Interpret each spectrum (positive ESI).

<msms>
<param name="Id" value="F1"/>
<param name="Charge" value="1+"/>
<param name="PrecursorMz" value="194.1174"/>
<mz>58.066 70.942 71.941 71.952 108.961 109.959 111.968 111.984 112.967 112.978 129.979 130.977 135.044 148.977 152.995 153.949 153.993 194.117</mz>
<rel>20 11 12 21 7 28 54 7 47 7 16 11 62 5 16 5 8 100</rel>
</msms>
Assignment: Composition C11H16NO2+; not identified further. This scan alone may not settle the call. Some main peaks are unassigned, so the spectrum may be mixed. Eluted at 7.9 min.

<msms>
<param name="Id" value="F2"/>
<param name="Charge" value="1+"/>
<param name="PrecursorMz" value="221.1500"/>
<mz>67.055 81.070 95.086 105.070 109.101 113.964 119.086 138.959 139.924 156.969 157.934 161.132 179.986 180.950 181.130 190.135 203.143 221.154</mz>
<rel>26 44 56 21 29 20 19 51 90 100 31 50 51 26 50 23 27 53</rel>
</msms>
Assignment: Fragments with one fitting formula: 109.101 C8H13+, 95.086 C7H11+, 81.070 C6H9+, 67.055 C5H7+. No formula scored well. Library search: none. Eluted at 7.9 min.

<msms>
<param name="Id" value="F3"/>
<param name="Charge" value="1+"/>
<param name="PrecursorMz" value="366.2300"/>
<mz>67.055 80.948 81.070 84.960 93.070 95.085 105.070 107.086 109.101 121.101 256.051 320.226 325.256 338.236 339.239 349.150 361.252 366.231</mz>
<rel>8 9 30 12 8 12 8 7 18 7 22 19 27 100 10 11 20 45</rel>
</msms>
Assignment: Mass differences fit CO to 338.236. Fragments with one fitting formula: 121.101 C9H13+, 109.101 C8H13+, 107.086 C8H11+, 105.070 C8H9+, 95.085 C7H11+, 93.070 C7H9+, 81.070 C6H9+, 67.055 C5H7+. Tentative formulas, best first: C17H36NO5S+, score 0.17. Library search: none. Eluted at 7.9 min.

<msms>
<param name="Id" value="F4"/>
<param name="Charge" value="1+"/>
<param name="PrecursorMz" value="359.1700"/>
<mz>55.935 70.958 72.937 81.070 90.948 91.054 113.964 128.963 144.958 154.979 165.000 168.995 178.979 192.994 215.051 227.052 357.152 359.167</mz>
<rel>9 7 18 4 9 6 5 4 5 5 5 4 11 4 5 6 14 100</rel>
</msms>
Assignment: Probably not a sample metabolite as such: iron adduct ion, FeC17H35O2S+. Eluted at 7.9 min.

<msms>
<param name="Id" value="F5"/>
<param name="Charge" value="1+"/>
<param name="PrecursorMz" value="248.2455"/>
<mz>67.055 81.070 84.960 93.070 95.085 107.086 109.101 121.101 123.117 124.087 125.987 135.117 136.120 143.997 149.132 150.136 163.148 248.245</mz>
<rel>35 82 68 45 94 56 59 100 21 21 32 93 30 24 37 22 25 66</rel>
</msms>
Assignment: Best ion formula, uncertain: C18H31+. What was isolated is the M+1 isotope of that ion. Eluted at 7.9 min.

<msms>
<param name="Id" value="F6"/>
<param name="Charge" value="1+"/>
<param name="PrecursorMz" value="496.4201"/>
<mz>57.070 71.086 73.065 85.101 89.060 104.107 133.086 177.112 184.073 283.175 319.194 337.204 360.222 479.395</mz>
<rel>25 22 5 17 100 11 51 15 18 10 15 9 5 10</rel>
<ion>"C4H9+" "C5H11+" "C4H9O+" "C6H13+" "" "" "" "" "" "C12H27O7+" "" "" "" "C26H55O7+ (loss of NH3)"</ion>
</msms>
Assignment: Tentatively 3,6,9,12,15,18-Hexaoxadotriacontan-1-ol, CCCCCCCCCCCCCCOCCOCCOCCOCCOCCOCCO or a related isomer (C26H54O7, [M+NH4]+). Eluted at 7.9 min.
Candidates for C26H54O7 [M+NH4]+, with the chance of each: 3,6,9,12,15,18-Hexaoxadotriacontan-1-ol, CCCCCCCCCCCCCCOCCOCCOCCOCCOCCOCCO: 0.56; not listed: 0.44

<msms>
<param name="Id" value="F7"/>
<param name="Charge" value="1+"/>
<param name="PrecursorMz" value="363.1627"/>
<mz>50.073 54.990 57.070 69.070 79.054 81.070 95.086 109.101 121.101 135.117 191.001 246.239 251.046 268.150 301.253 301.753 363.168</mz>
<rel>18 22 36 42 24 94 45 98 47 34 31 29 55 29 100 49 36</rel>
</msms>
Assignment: Fragments with one fitting formula: 135.117 C10H15+, 121.101 C9H13+, 109.101 C8H13+, 95.086 C7H11+, 81.070 C6H9+, 79.054 C6H7+, 69.070 C5H9+, 57.070 C4H9+. No formula scored well. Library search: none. Eluted at 7.9 min.

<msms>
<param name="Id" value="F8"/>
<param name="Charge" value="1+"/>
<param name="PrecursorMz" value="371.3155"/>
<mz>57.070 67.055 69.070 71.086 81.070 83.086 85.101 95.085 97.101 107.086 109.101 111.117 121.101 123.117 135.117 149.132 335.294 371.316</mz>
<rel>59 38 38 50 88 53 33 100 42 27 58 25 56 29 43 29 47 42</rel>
<ion>"C4H9+" "C5H7+" "C5H9+" "C5H11+" "C6H9+" "C6H11+" "C6H13+" "C7H11+" "C7H13+" "C8H11+" "C8H13+" "C8H15+" "C9H13+" "C9H15+" "C10H15+" "C11H17+" "C22H39O2+ (loss of 2 H2O)" "C22H43O4+ (precursor)"</ion>
</msms>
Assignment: Likely Docosanedioate, O=C(O)CCCCCCCCCCCCCCCCCCCCC(=O)O or a close isomer (C22H42O4, [M+H]+). Eluted at 7.9 min.
Candidates for C22H42O4 [M+H]+, with the chance of each: Docosanedioate, O=C(O)CCCCCCCCCCCCCCCCCCCCC(=O)O: 0.70; not listed: 0.30

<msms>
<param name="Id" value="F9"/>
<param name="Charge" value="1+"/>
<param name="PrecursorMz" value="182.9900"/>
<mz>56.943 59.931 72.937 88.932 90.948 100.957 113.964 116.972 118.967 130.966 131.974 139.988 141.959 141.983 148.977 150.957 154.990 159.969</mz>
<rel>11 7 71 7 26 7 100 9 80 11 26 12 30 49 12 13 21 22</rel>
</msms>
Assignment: Likely inorganic or metal-containing ion. Eluted at 7.9 min.

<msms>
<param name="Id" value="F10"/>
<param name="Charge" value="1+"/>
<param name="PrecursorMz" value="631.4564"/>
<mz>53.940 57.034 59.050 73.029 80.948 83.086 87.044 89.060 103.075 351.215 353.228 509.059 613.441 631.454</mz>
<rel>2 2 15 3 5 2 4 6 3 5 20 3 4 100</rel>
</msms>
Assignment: Best ion formula, uncertain: C38H63O7+. Eluted at 7.9 min.

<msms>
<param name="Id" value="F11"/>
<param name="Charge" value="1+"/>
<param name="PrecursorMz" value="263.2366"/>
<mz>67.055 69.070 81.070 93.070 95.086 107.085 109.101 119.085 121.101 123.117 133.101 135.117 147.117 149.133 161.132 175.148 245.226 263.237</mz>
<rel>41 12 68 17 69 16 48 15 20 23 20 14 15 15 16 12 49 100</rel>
<ion>"C5H7+" "C5H9+" "C6H9+" "C7H9+" "C7H11+" "C8H11+" "C8H13+" "C9H11+" "C9H13+" "C9H15+" "C10H13+" "C10H15+" "C11H15+" "C11H17+" "C12H17+" "C13H19+ (loss of C5H12O)" "C18H29+ (loss of H2O)" "C18H31O+ (precursor)"</ion>
</msms>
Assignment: Composition C18H31O+; not identified further. Class: Fatty Acyls. Eluted at 7.9 min.

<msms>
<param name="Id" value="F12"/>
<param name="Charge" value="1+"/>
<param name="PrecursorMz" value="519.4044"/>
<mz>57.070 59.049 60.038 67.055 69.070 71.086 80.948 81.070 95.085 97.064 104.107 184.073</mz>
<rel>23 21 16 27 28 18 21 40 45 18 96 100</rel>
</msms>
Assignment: Fragments with one fitting formula: 104.107 C5H14NO+, 95.085 C7H11+, 81.070 C6H9+, 71.086 C5H11+, 69.070 C5H9+, 67.055 C5H7+, 59.049 C3H7O+, 57.070 C4H9+. No formula scored well. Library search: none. Eluted at 7.9 min.

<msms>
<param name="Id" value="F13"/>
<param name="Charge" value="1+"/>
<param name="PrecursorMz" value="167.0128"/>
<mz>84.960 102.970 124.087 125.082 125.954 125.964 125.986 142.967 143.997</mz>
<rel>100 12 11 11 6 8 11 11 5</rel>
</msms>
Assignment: Likely inorganic or metal-containing ion. Eluted at 7.9 min.

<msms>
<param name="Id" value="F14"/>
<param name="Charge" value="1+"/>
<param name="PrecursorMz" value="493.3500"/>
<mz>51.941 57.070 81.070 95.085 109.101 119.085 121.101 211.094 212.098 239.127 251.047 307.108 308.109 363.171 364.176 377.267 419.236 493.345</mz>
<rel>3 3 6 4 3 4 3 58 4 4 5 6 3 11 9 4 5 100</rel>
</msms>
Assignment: Fragments with one fitting formula: 121.101 C9H13+, 119.085 C9H11+, 109.101 C8H13+, 95.085 C7H11+, 81.070 C6H9+, 57.070 C4H9+. No formula scored well. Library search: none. Eluted at 7.9 min.

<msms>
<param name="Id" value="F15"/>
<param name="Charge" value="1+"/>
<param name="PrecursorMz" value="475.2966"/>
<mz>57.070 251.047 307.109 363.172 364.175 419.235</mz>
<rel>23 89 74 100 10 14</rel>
<ion>"C4H9+" "C12H12O4P+" "C16H20O4P+" "C20H28O4P+" "" "C24H36O4P+ (loss of C4H8)"</ion>
</msms>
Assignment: C28H44O4P+; most likely C28H43O4P as [M+H]+. No structure assigned. Eluted at 7.9 min.
Candidates for C28H43O4P [M+H]+, with the chance of each: bis(2,4-ditert-butylphenyl) hydrogen phosphate, CC(C)(C)c1ccc(OP(=O)(O)Oc2ccc(C(C)(C)C)cc2C(C)(C)C)c(C(C)(C)C)c1: 0.30; bis(2,6-ditert-butylphenyl) hydrogen phosphate, CC(C)(C)c1cccc(C(C)(C)C)c1OP(=O)(O)Oc1c(C(C)(C)C)cccc1C(C)(C)C: 0.07; CC(C)(C)CC(C)(C)c1ccc(OP(=O)(O)Oc2ccc(C(C)(C)CC(C)(C)C)cc2)cc1: 0.04; bis(3,5-ditert-butylphenyl) hydrogen phosphate, CC(C)(C)c1cc(OP(=O)(O)Oc2cc(C(C)(C)C)cc(C(C)(C)C)c2)cc(C(C)(C)C)c1: 0.03; not listed: 0.56

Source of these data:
Organism: Mus musculus
Instrument: Q Exactive
Preparation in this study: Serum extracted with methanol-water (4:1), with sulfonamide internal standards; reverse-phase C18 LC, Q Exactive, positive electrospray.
Study design: Mouse serum metabolomics comparing sleep-deprived mice with controls. Serum was collected at necropsy and analysed by untargeted LC-MS/MS in positive mode.
Material: serum
Strain: C57BL/6N
Extract: methanol-water (4:1)
Method: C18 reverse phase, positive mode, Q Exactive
Treatment: sleep deprivation
Dataset: ONR Primary - plasma
MassIVE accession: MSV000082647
